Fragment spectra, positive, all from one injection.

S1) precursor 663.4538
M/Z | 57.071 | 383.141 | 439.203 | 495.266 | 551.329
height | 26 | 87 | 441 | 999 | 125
ion | - | - | C26H32O4P+ | C30H40O4P+ | C34H48O4P+
-> [M+H]+ of C42H63O4P; probably Tris(2,4-di-tert-butylphenyl)phosphate, CC(C)(C)c1ccc(OP(=O)(Oc2ccc(C(C)(C)C)cc2C(C)(C)C)Oc2ccc(C(C)(C)C)cc2C(C)(C)C)c(C(C)(C)C)c1 or a near isomer. Likely class: Organic phosphoric acids and derivatives. Retention time: 21.3 min. Energy setting: 30.
Possible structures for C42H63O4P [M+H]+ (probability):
- Tris(2,4-di-tert-butylphenyl)phosphate, CC(C)(C)c1ccc(OP(=O)(Oc2ccc(C(C)(C)C)cc2C(C)(C)C)Oc2ccc(C(C)(C)C)cc2C(C)(C)C)c(C(C)(C)C)c1 (0.43)
- tris(3,5-ditert-butylphenyl) phosphate, CC(C)(C)c1cc(OP(=O)(Oc2cc(C(C)(C)C)cc(C(C)(C)C)c2)Oc2cc(C(C)(C)C)cc(C(C)(C)C)c2)cc(C(C)(C)C)c1 (0.03)
- other (0.54)

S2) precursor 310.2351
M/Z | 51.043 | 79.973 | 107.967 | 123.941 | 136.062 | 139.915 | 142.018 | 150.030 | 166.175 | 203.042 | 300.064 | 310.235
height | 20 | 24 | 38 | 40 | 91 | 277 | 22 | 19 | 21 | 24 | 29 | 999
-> Ion formula C16H33NNaO3+; adduct and structure open. Another ion of the same compound would help confirm this. Retention time: 21.0 min. Energy setting: 30.

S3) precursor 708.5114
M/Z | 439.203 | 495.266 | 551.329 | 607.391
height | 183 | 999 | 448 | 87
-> Tentative formulas, best first: C44H71NO4P+ (score 0.31, explains 96%). Retention time: 21.3 min. Energy setting: 30.

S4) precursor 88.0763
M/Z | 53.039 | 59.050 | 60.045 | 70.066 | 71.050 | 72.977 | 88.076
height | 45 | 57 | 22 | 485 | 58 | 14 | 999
ion | C4H5+ | C3H7O+ | C2H6NO+ | C4H8N+ | C4H7O+ | - | precursor
-> C4H10NO+; most likely C4H9NO as [M+H]+. No structure assigned. Retention time: 20.9 min. Energy setting: 30.
Possible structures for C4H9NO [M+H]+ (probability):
- 3-aminobut-3-en-2-ol, C=C(N)C(C)O (0.12)
- 1-aminobut-3-en-1-ol, C=CCC(N)O (0.04)
- 2-methylazetidin-2-ol, CC1(O)CCN1 (0.04)
- other (0.80)

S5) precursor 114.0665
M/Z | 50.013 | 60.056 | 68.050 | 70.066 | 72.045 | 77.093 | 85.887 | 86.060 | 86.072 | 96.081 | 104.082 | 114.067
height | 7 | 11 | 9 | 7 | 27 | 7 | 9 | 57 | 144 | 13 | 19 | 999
ion | - | - | - | - | C3H6NO+ | - | - | - | C3H8N3+ | - | - | precursor
-> Tentatively Creatinine, CN1CC(=O)NC1=N or a related isomer (C4H7N3O, [M+H]+). Retention time: 20.8 min. Energy setting: 30.
Possible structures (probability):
- Creatinine, CN1CC(=O)NC1=N as [M+H]+ (0.36)
- Creatine, CN(CC(=O)O)C(=N)N as [M+H-H2O]+ (0.07)
- other (0.57)

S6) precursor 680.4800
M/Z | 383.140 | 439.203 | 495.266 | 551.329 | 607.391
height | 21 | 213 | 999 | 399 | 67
ion | - | C26H32O4P+ | C30H40O4P+ | C34H48O4P+ | C38H56O4P+
-> Tentatively Tris(2,4-di-tert-butylphenyl)phosphate, CC(C)(C)c1ccc(OP(=O)(Oc2ccc(C(C)(C)C)cc2C(C)(C)C)Oc2ccc(C(C)(C)C)cc2C(C)(C)C)c(C(C)(C)C)c1 or a related isomer (C42H63O4P, [M+NH4]+). Retention time: 21.3 min. Energy setting: 30.
Possible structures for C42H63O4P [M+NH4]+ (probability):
- Tris(2,4-di-tert-butylphenyl)phosphate, CC(C)(C)c1ccc(OP(=O)(Oc2ccc(C(C)(C)C)cc2C(C)(C)C)Oc2ccc(C(C)(C)C)cc2C(C)(C)C)c(C(C)(C)C)c1 (0.31)
- tris(3,5-ditert-butylphenyl) phosphate, CC(C)(C)c1cc(OP(=O)(Oc2cc(C(C)(C)C)cc(C(C)(C)C)c2)Oc2cc(C(C)(C)C)cc(C(C)(C)C)c2)cc(C(C)(C)C)c1 (0.03)
- other (0.66)

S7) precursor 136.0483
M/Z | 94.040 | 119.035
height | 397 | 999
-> Ion formula C4H7N3NaO+; adduct and structure open. Another ion of the same compound would help confirm this. The spectrum may be mixed. Retention time: 20.8 min. Energy setting: 30.

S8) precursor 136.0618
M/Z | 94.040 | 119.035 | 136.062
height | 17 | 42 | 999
ion | C4H4N3+ | C5H3N4+ | precursor
-> Ion formula C5H6N5+; adduct and structure open. Retention time: 21.2 min. Energy setting: 30.

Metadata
Source: Mus musculus
Mass spectrometer: Thermo Q Exactive HF-X Orbitrap
Genotype: wild type
Treatment: fed (control)
Material: Liver
Method: HILIC positive mode
Extract: acetonitrile/methanol/water 4/4/2
Sample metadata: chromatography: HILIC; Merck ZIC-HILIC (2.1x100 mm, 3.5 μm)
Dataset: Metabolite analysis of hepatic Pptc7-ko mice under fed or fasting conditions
